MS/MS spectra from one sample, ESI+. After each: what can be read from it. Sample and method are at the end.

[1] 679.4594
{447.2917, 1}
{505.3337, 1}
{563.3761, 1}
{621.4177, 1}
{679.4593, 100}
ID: [M+Na]+ of C33H68O12, probably PPG (11), CC(O)COC(C)COC(C)COC(C)COC(C)COC(C)COC(C)COC(C)COC(C)COC(C)COC(C)CO. Class: Organooxygen compounds. This ion alone may not settle the call. Confidence 0.86. Elutes at 485 s.
Assigned peaks: 679.4593 C33H68NaO12+ precursor; 563.3761 C27H56NaO10+; 505.3337 C24H50NaO9+; 447.2917 C21H44NaO8+

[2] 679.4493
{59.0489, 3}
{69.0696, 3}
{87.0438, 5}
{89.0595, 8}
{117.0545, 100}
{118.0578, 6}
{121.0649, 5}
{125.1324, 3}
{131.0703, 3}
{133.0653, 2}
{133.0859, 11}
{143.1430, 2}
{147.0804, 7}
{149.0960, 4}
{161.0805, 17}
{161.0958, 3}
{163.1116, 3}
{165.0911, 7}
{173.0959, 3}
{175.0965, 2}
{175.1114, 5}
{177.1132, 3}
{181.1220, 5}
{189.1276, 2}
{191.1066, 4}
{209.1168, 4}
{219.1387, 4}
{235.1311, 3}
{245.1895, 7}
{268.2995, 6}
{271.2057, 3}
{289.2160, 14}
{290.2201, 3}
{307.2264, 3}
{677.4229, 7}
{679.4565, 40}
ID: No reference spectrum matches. No confident formula. Low-mass fragments fit 117.0545 C5H9O3+, 89.0595 C4H9O2+, 87.0438 C4H7O2+. Elutes at 500 s.

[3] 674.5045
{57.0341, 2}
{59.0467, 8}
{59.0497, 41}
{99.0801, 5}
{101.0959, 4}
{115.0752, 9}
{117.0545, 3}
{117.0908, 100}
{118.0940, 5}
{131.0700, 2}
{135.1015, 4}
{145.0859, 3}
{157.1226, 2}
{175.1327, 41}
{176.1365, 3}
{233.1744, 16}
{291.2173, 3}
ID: [M+NH4]+ of C33H68O12, probably PPG (11), CC(O)COC(C)COC(C)COC(C)COC(C)COC(C)COC(C)COC(C)COC(C)COC(C)COC(C)CO. Class: Organooxygen compounds. Confidence 0.88. Elutes at 483 s.
Chance of each structure for C33H68O12 [M+NH4]+: PPG (11), CC(O)COC(C)COC(C)COC(C)COC(C)COC(C)COC(C)COC(C)COC(C)COC(C)COC(C)CO 0.88; other 0.12
Assigned peaks: 233.1744 C12H25O4+; 175.1327 C9H19O3+; 117.0908 C6H13O2+; 115.0752 C6H11O2+; 99.0801 C6H11O+; 59.0497 C3H7O+

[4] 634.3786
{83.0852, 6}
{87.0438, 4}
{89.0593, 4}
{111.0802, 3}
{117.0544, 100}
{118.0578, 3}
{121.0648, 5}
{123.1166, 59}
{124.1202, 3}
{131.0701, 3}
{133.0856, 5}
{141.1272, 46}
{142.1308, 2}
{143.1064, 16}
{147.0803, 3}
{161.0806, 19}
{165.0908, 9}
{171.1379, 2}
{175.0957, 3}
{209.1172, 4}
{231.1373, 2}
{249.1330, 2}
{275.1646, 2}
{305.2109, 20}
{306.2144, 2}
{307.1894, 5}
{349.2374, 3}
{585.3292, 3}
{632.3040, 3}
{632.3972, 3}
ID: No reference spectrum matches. Formula candidates: C31H56NO12+ 0.51. Under C31H56NO12+: peaks explained: 307.1894 C18H27O4+, 305.2109 C19H29O3+, 165.0908 C10H13O2+, 161.0806 C7H13O4+, 143.1064 C8H15O2+, 141.1272 C9H17O+, 123.1166 C9H15+, 121.0648 C8H9O+, 117.0544 C5H9O3+, 87.0438 C4H7O2+, 83.0852 C6H11+. Elutes at 515 s.

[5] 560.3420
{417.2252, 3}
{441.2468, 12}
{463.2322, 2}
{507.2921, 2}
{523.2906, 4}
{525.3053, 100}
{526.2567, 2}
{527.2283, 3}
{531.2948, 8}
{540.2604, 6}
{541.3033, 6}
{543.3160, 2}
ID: Ion formula probably C28H50NO10+. This ion alone may not settle the call. Confidence 0.77. Elutes at 479 s.
Assigned peaks: 525.3053 C28H45O9+; 441.2468 C23H37O8+

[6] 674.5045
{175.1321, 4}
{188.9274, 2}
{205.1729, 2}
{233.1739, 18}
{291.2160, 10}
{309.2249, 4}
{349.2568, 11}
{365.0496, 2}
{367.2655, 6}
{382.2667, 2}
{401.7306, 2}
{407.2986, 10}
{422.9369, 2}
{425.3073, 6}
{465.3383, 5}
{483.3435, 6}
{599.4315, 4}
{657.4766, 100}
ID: [M+NH4]+ of C33H68O12, probably PPG (11), CC(O)COC(C)COC(C)COC(C)COC(C)COC(C)COC(C)COC(C)COC(C)COC(C)COC(C)CO. A better scan would help confirm this. Confidence 0.82. Elutes at 484 s.
Chance of each structure for C33H68O12 [M+NH4]+: PPG (11), CC(O)COC(C)COC(C)COC(C)COC(C)COC(C)COC(C)COC(C)COC(C)COC(C)COC(C)CO 0.82; other 0.18
Assigned peaks: 657.4766 C33H69O12+; 349.2568 C18H37O6+; 291.2160 C15H31O5+; 233.1739 C12H25O4+

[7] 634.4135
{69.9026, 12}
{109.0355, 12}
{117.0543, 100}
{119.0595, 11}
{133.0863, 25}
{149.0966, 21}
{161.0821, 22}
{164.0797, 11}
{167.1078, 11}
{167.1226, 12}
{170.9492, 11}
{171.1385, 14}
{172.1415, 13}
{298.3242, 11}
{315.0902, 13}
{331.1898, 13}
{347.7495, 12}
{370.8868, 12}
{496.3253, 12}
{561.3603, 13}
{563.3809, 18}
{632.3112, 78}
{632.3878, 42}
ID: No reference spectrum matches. No confident formula. Low-mass fragments fit 171.1385 C10H19O2+, 149.0966 C10H13O+, 119.0595 C7H7N2+, 117.0543 C5H9O3+. Elutes at 471 s.

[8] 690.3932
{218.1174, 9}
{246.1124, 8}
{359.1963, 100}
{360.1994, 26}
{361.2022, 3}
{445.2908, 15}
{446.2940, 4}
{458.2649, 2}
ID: Ion formula probably C36H56N3O10+. This ion alone may not settle the call. Confidence 0.63. Elutes at 534 s.
Assigned peaks: 445.2908 C22H41N2O7+; 359.1963 C20H27N2O4+; 246.1124 C14H16NO3+; 218.1174 C13H16NO2+

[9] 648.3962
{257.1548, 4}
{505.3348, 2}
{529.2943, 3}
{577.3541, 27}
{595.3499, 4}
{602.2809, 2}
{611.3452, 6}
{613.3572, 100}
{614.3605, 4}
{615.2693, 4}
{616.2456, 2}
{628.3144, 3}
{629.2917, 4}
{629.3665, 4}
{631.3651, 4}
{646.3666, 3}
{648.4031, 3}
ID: Ion formula probably C33H54N5O8+. Confidence 0.57. Elutes at 477 s.
Assigned peaks: 648.4031 C33H54N5O8+ precursor; 613.3572 C33H49N4O7+; 595.3499 C33H47N4O6+

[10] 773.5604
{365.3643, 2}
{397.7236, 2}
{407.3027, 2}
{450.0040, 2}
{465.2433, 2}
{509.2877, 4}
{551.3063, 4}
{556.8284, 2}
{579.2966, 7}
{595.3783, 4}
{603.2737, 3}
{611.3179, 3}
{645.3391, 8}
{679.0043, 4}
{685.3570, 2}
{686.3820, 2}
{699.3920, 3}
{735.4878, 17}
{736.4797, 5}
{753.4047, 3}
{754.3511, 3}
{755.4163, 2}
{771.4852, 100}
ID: Ion formula probably C39H81O14+. A better scan would help confirm this. Some main peaks are unassigned, so the spectrum may be mixed. Elutes at 534 s.

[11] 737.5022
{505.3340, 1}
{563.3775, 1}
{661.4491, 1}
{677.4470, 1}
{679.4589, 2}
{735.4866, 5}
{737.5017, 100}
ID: Ion formula probably C36H74NaO13+. This ion alone may not settle the call. Elutes at 525 s.

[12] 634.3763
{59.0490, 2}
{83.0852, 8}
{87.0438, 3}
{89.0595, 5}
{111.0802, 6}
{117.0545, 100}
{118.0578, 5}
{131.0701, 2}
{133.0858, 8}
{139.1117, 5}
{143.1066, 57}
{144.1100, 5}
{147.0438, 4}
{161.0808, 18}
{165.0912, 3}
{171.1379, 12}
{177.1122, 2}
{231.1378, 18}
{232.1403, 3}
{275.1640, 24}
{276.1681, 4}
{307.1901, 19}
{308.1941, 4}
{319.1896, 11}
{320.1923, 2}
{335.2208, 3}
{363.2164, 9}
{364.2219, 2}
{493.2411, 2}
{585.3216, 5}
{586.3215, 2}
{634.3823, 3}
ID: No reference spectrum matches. No confident formula. Low-mass fragments fit 171.1379 C10H19O2+, 143.1066 C8H15O2+, 139.1117 C9H15O+, 117.0545 C5H9O3+, 111.0802 C7H11O+, 89.0595 C4H9O2+, 83.0852 C6H11+. Elutes at 508 s.

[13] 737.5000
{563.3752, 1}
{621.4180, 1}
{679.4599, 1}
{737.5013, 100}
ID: [M+Na]+ of C36H74O13, probably PPG (12), CC(O)COC(C)COC(C)COC(C)COC(C)COC(C)COC(C)COC(C)COC(C)COC(C)COC(C)COC(C)CO. This ion alone may not settle the call. Confidence 0.86. Elutes at 517 s.
Assigned peaks: 737.5013 C36H74NaO13+ precursor; 621.4180 C30H62NaO11+; 563.3752 C27H56NaO10+

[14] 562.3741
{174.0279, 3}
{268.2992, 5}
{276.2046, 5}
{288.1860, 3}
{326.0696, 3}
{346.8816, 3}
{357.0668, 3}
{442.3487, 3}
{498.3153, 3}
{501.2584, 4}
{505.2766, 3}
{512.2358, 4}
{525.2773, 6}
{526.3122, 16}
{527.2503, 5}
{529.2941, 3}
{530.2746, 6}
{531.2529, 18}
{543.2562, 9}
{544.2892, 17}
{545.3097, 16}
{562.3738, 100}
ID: Composition C32H52NO7+; not identified further. A better scan would help confirm this. Elutes at 497 s.

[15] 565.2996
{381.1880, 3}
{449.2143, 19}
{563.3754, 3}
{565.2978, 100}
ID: Ion formula probably C28H46NaO10+. A better scan would help confirm this. Confidence 0.77. Elutes at 475 s.
Assigned peaks: 565.2978 C28H46NaO10+ precursor; 449.2143 C22H34NaO8+; 381.1880 C18H30NaO7+

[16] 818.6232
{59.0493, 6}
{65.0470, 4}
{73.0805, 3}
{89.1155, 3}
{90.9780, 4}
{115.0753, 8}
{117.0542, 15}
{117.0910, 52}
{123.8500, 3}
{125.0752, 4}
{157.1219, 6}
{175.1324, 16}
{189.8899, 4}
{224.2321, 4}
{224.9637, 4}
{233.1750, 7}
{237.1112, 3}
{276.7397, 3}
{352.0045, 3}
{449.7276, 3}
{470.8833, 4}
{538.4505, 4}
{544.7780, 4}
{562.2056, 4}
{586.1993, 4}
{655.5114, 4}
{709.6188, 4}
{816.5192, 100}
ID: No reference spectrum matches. No confident formula. Low-mass fragments fit 117.0910 C6H13O2+, 117.0542 C5H9O3+, 115.0753 C6H11O2+, 59.0493 C3H7O+. Elutes at 535 s.

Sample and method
Species: Ostreopsis
Mass spectrometer: LTQ Orbitrap Elite
Study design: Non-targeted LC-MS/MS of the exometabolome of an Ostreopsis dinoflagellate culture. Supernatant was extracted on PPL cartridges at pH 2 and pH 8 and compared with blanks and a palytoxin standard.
Method: HCD 25 fragmentation
Extract: PPL solid phase extraction at pH 2
Material: culture supernatant
Title: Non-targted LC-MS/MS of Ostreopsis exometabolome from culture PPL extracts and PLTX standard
